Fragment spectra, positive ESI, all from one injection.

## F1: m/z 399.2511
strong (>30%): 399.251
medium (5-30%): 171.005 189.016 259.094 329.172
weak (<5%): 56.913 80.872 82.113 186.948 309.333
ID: Ion formula probably C23H36NaO4+. Likely class: Benzene and substituted derivatives. Estimated probability 0.75. It comes off at 8.9 min.
Structure candidates for C23H36O4 [M+Na]+, most likely first: 2-O-decyl 1-O-pentyl benzene-1,2-dicarboxylate, CCCCCCCCCCOC(=O)c1ccccc1C(=O)OCCCCC, p=0.20; CC(C)CCCCCCCOC(=O)c1ccccc1C(=O)OCCC(C)C, p=0.12; 1-O-decyl 2-O-(3-methylbutyl) benzene-1,2-dicarboxylate, CCCCCCCCCCOC(=O)c1ccccc1C(=O)OCCC(C)C, p=0.10; 2-O-decan-2-yl 1-O-pentyl benzene-1,2-dicarboxylate, CCCCCCCCC(C)OC(=O)c1ccccc1C(=O)OCCCCC, p=0.07; CCCCCCCCCCOC(=O)c1ccccc1C(=O)OCC(C)(C)C, p=0.07; not listed, p=0.44
Fragment ions: m/z 189.016 C8H6NaO4+; m/z 259.094 C13H16NaO4+; m/z 329.172 C18H26NaO4+; m/z 399.251 precursor

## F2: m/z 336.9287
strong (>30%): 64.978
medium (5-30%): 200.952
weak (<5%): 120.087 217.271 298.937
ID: Likely inorganic or metal-containing ion. Estimated probability 0.65. It comes off at 9.0 min.

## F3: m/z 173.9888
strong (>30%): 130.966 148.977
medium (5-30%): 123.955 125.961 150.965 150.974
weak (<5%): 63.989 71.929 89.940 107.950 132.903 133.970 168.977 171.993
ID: Likely inorganic or metal-containing ion. Estimated probability 0.80. It comes off at 12.1 min.

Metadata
Source given for the study: environmental samples
Acquired on: Q Exactive
Method: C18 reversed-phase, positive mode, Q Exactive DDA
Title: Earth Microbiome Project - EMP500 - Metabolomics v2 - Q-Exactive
